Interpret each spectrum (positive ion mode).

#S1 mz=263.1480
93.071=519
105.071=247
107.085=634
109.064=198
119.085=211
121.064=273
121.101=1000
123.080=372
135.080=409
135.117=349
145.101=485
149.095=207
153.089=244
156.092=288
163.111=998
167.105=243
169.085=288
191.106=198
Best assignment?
Formula candidates: C12H23O6+ (score 0.44, explains 70%). Low-mass fragments fit 145.101 C11H13+, 135.117 C10H15+, 123.080 C8H11O+, 109.064 C7H9O+. It comes off at 2.8 min.

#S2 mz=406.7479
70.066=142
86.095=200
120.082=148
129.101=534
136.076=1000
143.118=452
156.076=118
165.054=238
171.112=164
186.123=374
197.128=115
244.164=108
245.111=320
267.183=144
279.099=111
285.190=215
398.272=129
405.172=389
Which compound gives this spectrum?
Low-mass fragments fit 156.076 C6H10N3O2+, 143.118 C7H15N2O+, 136.076 C8H10NO+. Possible markers: 136.076 (tyrosine immonium). It comes off at 2.8 min.

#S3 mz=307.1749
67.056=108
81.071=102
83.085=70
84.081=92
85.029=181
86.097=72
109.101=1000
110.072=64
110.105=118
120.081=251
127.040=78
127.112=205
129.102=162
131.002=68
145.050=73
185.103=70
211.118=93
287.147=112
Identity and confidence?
Formula candidates: C14H27O7+ (score 0.26, explains 35%). Losses from the precursor: C6H12O6 to 127.112. Low-mass fragments fit 129.102 C6H13N2O+, 127.112 C8H15O+, 109.101 C8H13+, 85.029 C4H5O2+, 83.085 C6H11+. It comes off at 2.9 min.

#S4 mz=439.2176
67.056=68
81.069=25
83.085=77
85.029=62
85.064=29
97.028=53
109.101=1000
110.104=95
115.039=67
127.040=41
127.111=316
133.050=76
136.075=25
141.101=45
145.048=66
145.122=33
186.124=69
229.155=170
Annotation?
Likely formula C19H34O11 ([M+H]+, ion C19H35O11+). It comes off at 2.9 min.
Fragment ions: 83.085 C6H11+; 85.029 C4H5O2+; 97.028 C5H5O2+; 109.101 C8H13+; 115.039 C5H7O3+; 127.111 C8H15O+; 133.050 C5H9O4+; 145.048 C6H9O4+

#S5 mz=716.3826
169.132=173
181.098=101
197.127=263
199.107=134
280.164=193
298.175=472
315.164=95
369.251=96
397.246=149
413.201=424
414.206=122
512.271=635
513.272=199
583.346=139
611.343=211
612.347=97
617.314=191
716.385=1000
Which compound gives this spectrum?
Unknown. It comes off at 2.9 min.

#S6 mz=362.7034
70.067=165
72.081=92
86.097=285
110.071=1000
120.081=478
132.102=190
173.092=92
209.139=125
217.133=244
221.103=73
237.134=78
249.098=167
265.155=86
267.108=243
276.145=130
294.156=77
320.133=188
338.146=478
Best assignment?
Low-mass fragments fit 132.102 C6H14NO2+, 110.071 C5H8N3+, 86.097 C5H12N+, 72.081 C4H10N+. Possible markers: 110.071 (histidine immonium), 86.097 (leucine or isoleucine immonium). It comes off at 2.9 min.

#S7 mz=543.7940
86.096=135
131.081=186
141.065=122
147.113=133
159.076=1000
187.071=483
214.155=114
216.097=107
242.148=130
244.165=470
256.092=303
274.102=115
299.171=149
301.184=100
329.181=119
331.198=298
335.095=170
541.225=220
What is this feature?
Low-mass fragments fit 159.076 C6H11N2O3+, 147.113 C6H15N2O2+, 141.065 C6H9N2O2+, 131.081 C5H11N2O2+, 86.096 C5H12N+. It comes off at 2.9 min.

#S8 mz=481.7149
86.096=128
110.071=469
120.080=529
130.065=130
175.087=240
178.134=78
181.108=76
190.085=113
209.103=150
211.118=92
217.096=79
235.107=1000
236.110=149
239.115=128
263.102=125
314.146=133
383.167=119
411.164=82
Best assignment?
Low-mass fragments fit 130.065 C9H8N+, 110.071 C5H8N3+, 86.096 C5H12N+. Possible markers: 110.071 (histidine immonium). It comes off at 2.9 min.

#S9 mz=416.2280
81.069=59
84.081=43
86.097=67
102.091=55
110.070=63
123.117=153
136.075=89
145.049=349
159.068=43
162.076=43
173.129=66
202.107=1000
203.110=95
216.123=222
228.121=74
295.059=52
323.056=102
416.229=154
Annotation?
Likely formula C20H33NO8 ([M+H]+, ion C20H34NO8+). It comes off at 2.9 min.
Fragment ions: 81.069 C6H9+; 84.081 C5H10N+; 86.097 C5H12N+; 102.091 C5H12NO+; 123.117 C9H15+; 136.075 C8H10NO+; 145.049 C6H9O4+; 162.076 C6H12NO4+; 202.107 C9H16NO4+; 216.123 C10H18NO4+; 416.229 precursor
Structure candidates for C20H33NO8 [M+H]+, most likely first: COC(=O)CCC(=O)OC1CC(C)(C)N(CCOC(=O)CCC(=O)O)C(C)(C)C1 (in silico) 21%; other 79%

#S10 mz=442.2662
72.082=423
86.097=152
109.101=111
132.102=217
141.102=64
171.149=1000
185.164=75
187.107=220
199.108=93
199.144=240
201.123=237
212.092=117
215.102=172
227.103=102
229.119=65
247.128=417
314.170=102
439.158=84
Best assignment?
Likely formula C20H35N5O6 ([M+H]+, ion C20H36N5O6+). A better scan would help confirm this. It comes off at 3.0 min.
Fragment ions: 86.097 C5H12N+; 109.101 C8H13+; 132.102 C6H14NO2+; 141.102 C7H13N2O+; 171.149 C9H19N2O+; 185.164 C10H21N2O+; 187.107 C8H15N2O3+; 199.108 C9H15N2O3+; 199.144 C10H19N2O2+; 201.123 C9H17N2O3+; 215.102 C9H15N2O4+; 227.103 C10H15N2O4+; 229.119 C10H17N2O4+; 247.128 C10H19N2O5+; 314.170 C14H24N3O5+

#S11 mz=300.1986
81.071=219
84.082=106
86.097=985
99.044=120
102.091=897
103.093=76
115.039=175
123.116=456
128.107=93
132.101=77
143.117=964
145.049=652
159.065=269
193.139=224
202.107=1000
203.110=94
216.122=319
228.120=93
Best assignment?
Probably not a sample metabolite as such: magnesium adduct ion, MgC12H31NO4Na+. It comes off at 3.0 min.

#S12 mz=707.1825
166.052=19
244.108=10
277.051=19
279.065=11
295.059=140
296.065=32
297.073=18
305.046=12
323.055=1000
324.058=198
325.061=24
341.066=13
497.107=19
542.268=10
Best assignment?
Ion formula probably C32H35O18+. It comes off at 3.0 min.
Fragment ions: 295.059 C17H11O5+; 323.055 C18H11O6+

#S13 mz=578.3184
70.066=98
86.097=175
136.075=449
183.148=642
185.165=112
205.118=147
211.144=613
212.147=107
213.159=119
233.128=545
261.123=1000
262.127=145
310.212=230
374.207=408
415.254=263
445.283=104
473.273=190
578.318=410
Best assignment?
Likely formula C28H43N5O8 ([M+H]+, ion C28H44N5O8+). It comes off at 3.0 min.
Fragment ions: 86.097 C5H12N+; 136.075 C8H10NO+; 183.148 C10H19N2O+; 185.165 C10H21N2O+; 205.118 C8H17N2O4+; 211.144 C11H19N2O2+; 213.159 C11H21N2O2+; 233.128 C13H17N2O2+; 261.123 C14H17N2O3+; 310.212 C16H28N3O3+; 374.207 C20H28N3O4+; 415.254 C19H35N4O6+; 473.273 C25H37N4O5+; 578.318 precursor

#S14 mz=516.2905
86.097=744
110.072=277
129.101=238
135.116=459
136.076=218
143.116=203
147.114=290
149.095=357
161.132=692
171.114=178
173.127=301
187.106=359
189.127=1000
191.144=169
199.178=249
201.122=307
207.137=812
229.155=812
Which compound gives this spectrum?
Low-mass fragments fit 161.132 C12H17+, 136.076 C8H10NO+, 135.116 C10H15+, 86.097 C5H12N+. Possible markers: 136.076 (tyrosine immonium), 86.097 (leucine or isoleucine immonium). It comes off at 3.0 min.

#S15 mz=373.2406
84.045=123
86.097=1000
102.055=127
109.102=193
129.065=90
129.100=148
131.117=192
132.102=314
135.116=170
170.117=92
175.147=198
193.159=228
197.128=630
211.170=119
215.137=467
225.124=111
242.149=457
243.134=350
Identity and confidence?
Low-mass fragments fit 132.102 C6H14NO2+, 109.102 C8H13+, 102.055 C4H8NO2+, 86.097 C5H12N+. Possible markers: 86.097 (leucine or isoleucine immonium). It comes off at 3.0 min.

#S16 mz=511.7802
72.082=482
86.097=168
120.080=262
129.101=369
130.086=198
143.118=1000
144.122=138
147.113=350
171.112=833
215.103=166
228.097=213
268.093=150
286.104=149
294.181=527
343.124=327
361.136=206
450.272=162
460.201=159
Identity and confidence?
Low-mass fragments fit 147.113 C6H15N2O2+, 143.118 C7H15N2O+, 130.086 C6H12NO2+. It comes off at 3.0 min.

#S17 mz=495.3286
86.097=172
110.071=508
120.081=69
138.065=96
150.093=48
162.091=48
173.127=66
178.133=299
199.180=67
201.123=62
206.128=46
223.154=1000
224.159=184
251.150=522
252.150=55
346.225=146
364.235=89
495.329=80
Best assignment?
Likely formula C24H42N6O5 ([M+H]+, ion C24H43N6O5+). It comes off at 3.1 min.
Fragment ions: 86.097 C5H12N+; 110.071 C5H8N3+; 138.065 C6H8N3O+; 162.091 C10H12NO+; 173.127 C8H17N2O2+; 178.133 C10H16N3+; 199.180 C11H23N2O+; 201.123 C9H17N2O3+; 206.128 C11H16N3O+; 251.150 C12H19N4O2+; 346.225 C20H30N2O3+•; 495.329 precursor

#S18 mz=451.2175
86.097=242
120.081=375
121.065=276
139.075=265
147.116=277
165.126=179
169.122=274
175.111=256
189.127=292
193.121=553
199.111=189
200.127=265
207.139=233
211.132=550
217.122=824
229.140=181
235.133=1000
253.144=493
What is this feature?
Formula candidates: C21H31N4O7+ (score 0.18, explains 92%). Low-mass fragments fit 169.122 C10H17O2+, 147.116 C11H15+, 121.065 C8H9O+, 86.097 C5H12N+. Possible markers: 86.097 (leucine or isoleucine immonium). It comes off at 3.1 min.

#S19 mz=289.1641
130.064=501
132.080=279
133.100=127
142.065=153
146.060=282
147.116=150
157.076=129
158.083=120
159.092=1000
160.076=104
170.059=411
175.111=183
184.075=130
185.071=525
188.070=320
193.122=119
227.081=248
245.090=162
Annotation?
Ion formula probably C14H25O6+. Another ion of the same compound would help confirm this. Some main peaks are unassigned, so the spectrum may be mixed. It comes off at 3.1 min.

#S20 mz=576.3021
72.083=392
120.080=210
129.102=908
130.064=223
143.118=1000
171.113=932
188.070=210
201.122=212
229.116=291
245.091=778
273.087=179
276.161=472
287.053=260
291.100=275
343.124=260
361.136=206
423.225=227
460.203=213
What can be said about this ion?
Low-mass fragments fit 171.113 C8H15N2O2+, 143.118 C7H15N2O+, 130.064 C9H8N+. Possible markers: 130.064 (indole methylene). It comes off at 3.1 min.

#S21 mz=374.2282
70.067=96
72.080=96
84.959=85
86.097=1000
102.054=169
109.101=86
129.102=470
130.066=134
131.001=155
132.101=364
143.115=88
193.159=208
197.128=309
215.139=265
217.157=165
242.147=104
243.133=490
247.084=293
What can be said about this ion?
Likely formula C17H31N3O6 ([M+H]+, ion C17H32N3O6+). It comes off at 3.1 min.
Fragment ions: 72.080 C4H10N+; 86.097 C5H12N+; 102.054 C4H8NO2+; 109.101 C8H13+; 129.102 C6H13N2O+; 130.066 C9H8N+; 132.101 C6H14NO2+; 193.159 C13H21O+; 197.128 C10H17N2O2+; 215.139 C10H19N2O3+; 243.133 C11H19N2O4+
Structure candidates for C17H31N3O6 [M+H]+, most likely first: Ile-Glu-Ile, CCC(C)C(N)C(=O)NC(CCC(=O)O)C(=O)NC(C(=O)O)C(C)CC 15%; Ile-Glu-Leu, CCC(C)C(N)C(=O)NC(CCC(=O)O)C(=O)NC(CC(C)C)C(=O)O 12%; Leu-Glu-Ile, CCC(C)C(NC(=O)C(CCC(=O)O)NC(=O)C(N)CC(C)C)C(=O)O 7%; Glu-Ile-Leu, CCC(C)C(NC(=O)C(N)CCC(=O)O)C(=O)NC(CC(C)C)C(=O)O 6%; Leu-Glu-Leu, CC(C)CC(N)C(=O)NC(CCC(=O)O)C(=O)NC(CC(C)C)C(=O)O 6%; other 54%

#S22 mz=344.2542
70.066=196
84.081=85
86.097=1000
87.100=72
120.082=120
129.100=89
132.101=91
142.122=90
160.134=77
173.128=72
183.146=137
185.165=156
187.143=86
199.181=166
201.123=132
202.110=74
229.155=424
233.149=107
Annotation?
Likely formula C17H33N3O4 ([M+H]+, ion C17H34N3O4+). It comes off at 3.1 min.
Fragment ions: 84.081 C5H10N+; 86.097 C5H12N+; 132.101 C6H14NO2+; 142.122 C8H16NO+; 160.134 C8H18NO2+; 173.128 C8H17N2O2+; 185.165 C10H21N2O+; 187.143 C9H19N2O2+; 201.123 C9H17N2O3+; 229.155 C11H21N2O3+; 233.149 C10H21N2O4+
Structure candidates for C17H33N3O4 [M+H]+, most likely first: Leu-Leu-Val, CC(C)CC(N)C(=O)NC(CC(C)C)C(=O)NC(C(=O)O)C(C)C 8%; Ile-Leu-Val, CCC(C)C(N)C(=O)NC(CC(C)C)C(=O)NC(C(=O)O)C(C)C 4%; other 88%

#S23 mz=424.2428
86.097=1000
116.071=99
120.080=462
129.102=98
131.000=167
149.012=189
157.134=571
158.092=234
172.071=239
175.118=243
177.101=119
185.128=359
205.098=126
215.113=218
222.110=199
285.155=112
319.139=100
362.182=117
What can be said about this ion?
Low-mass fragments fit 172.071 C6H10N3O3+, 158.092 C6H12N3O2+, 157.134 C8H17N2O+, 116.071 C5H10NO2+, 86.097 C5H12N+. Possible markers: 86.097 (leucine or isoleucine immonium). It comes off at 3.2 min.

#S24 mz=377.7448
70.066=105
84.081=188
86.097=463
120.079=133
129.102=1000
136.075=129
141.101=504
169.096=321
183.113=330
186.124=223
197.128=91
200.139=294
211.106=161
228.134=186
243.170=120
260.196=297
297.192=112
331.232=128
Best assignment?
Low-mass fragments fit 86.097 C5H12N+, 84.081 C5H10N+. Possible markers: 86.097 (leucine or isoleucine immonium), 84.081 (lysine or pipecolate immonium). It comes off at 3.2 min.

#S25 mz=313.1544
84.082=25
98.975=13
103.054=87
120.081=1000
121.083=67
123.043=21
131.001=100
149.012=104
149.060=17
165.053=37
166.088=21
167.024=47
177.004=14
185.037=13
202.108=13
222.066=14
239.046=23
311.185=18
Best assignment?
[M+H]+ of C18H20N2O3; a weak lead is Phe-Phe, NC(Cc1ccccc1)C(=O)NC(Cc1ccccc1)C(=O)O or something close to it. A better scan would help confirm this. It comes off at 3.2 min.
Fragment ions: 103.054 C8H7+
Structure candidates for C18H20N2O3 [M+H]+, most likely first: Phe-Phe, NC(Cc1ccccc1)C(=O)NC(Cc1ccccc1)C(=O)O 53%; other 47%

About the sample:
Source given for the study: food metagenome
Acquired on: maXis
Strain: apple variety Ribston Pippen
Extract: methanol
Time: day 10 of fermentation
Latitude and longitude as deposited: 33.07 N, 116.59 W
Method: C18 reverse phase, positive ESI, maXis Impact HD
Material: supernatant from fermenting juice
Title: GFOP - Food - Plate1-26;28
Tags: Food, Global FoodOmics, GFOP, Beverage
Repository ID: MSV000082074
